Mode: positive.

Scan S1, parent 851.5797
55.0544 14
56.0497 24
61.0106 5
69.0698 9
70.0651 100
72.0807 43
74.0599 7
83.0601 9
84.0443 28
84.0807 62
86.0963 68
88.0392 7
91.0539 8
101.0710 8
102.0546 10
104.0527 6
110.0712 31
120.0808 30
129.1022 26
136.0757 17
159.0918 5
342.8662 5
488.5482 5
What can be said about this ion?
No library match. No confident formula. Low-mass fragments fit 110.0712 C5H8N3+, 86.0963 C5H12N+, 84.0807 C5H10N+, 72.0807 C4H10N+, 70.0651 C4H8N+. Commonly read as 110.0712 (histidine immonium), 86.0963 (leucine or isoleucine immonium), 84.0807 (lysine or pipecolate immonium), though other structures fit. Retention 5.2 min.

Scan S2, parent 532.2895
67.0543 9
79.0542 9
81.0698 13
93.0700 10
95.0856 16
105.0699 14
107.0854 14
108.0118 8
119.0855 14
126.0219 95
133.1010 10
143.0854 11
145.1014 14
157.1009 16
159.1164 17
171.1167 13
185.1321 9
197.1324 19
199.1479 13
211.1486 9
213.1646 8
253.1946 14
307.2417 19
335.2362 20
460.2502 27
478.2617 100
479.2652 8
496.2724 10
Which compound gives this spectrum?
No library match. No confident formula. Low-mass fragments fit 159.1164 C12H15+, 157.1009 C12H13+, 107.0854 C8H11+, 105.0699 C8H9+, 95.0856 C7H11+. Retention 5.3 min.

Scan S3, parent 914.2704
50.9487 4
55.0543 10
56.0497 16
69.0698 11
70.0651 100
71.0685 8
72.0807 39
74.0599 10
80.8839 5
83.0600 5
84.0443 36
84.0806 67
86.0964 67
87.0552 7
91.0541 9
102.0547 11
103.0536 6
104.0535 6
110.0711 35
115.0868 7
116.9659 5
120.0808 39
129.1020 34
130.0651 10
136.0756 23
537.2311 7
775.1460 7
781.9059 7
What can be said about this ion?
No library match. No confident formula. Low-mass fragments fit 120.0808 C8H10N+, 86.0964 C5H12N+, 84.0806 C5H10N+, 72.0807 C4H10N+, 70.0651 C4H8N+. Commonly read as 120.0808 (phenylalanine immonium), 86.0964 (leucine or isoleucine immonium), 84.0806 (lysine or pipecolate immonium), though other structures fit. Retention 5.1 min.

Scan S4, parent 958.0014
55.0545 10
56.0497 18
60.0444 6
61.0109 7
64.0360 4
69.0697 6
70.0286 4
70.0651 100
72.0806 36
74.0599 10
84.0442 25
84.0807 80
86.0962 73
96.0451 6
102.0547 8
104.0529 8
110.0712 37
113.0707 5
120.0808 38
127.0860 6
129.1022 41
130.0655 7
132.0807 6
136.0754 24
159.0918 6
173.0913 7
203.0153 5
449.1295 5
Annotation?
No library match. No confident formula. Low-mass fragments fit 129.1022 C6H13N2O+, 120.0808 C8H10N+, 86.0962 C5H12N+, 84.0807 C5H10N+, 70.0651 C4H8N+. Commonly read as 120.0808 (phenylalanine immonium), 86.0962 (leucine or isoleucine immonium), 84.0807 (lysine or pipecolate immonium), though other structures fit. Retention 5.1 min.

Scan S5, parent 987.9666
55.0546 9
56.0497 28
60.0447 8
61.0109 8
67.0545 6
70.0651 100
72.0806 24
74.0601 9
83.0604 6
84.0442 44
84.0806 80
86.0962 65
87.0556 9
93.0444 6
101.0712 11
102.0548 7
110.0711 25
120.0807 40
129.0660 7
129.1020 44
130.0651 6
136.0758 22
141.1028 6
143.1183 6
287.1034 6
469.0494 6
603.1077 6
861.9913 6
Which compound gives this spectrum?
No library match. No confident formula. Low-mass fragments fit 129.1020 C6H13N2O+, 86.0962 C5H12N+, 84.0806 C5H10N+, 84.0442 C4H6NO+, 70.0651 C4H8N+. Commonly read as 86.0962 (leucine or isoleucine immonium), 84.0806 (lysine or pipecolate immonium), 84.0442 (glutamate or glutamine fragment), though other structures fit. Retention 5.2 min.

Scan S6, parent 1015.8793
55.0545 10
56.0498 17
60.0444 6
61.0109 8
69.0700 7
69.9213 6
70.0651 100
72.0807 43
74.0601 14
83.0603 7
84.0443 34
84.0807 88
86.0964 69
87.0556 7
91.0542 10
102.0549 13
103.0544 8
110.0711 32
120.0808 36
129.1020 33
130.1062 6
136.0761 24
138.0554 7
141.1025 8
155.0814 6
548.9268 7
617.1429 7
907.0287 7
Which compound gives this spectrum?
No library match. No confident formula. Low-mass fragments fit 120.0808 C8H10N+, 86.0964 C5H12N+, 84.0807 C5H10N+, 72.0807 C4H10N+, 70.0651 C4H8N+. Commonly read as 120.0808 (phenylalanine immonium), 86.0964 (leucine or isoleucine immonium), 84.0807 (lysine or pipecolate immonium), though other structures fit. Retention 5.3 min.

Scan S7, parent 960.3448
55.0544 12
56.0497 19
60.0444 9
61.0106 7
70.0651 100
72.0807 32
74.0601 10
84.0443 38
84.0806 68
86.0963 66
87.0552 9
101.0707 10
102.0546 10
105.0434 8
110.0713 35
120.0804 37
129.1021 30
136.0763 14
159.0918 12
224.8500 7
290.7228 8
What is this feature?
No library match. No confident formula. Low-mass fragments fit 120.0804 C8H10N+, 86.0963 C5H12N+, 84.0806 C5H10N+, 84.0443 C4H6NO+, 70.0651 C4H8N+. Commonly read as 120.0804 (phenylalanine immonium), 86.0963 (leucine or isoleucine immonium), 84.0806 (lysine or pipecolate immonium), though other structures fit. Retention 5.3 min.

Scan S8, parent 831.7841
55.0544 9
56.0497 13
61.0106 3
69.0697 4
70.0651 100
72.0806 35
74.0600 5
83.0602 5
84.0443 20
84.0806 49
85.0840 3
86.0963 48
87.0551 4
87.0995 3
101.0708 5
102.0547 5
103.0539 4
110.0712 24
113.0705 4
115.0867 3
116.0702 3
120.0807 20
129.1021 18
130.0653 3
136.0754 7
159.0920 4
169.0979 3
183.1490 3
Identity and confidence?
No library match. No confident formula. Low-mass fragments fit 110.0712 C5H8N3+, 86.0963 C5H12N+, 84.0806 C5H10N+, 72.0806 C4H10N+, 70.0651 C4H8N+. Commonly read as 110.0712 (histidine immonium), 86.0963 (leucine or isoleucine immonium), 84.0806 (lysine or pipecolate immonium), though other structures fit. Retention 5.2 min.

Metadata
Source: Mus musculus
Acquired on: Q Exactive
Sample metadata: extract: 70% methanol; material: cecum
Data set: BAAT knockout mouse metabolome
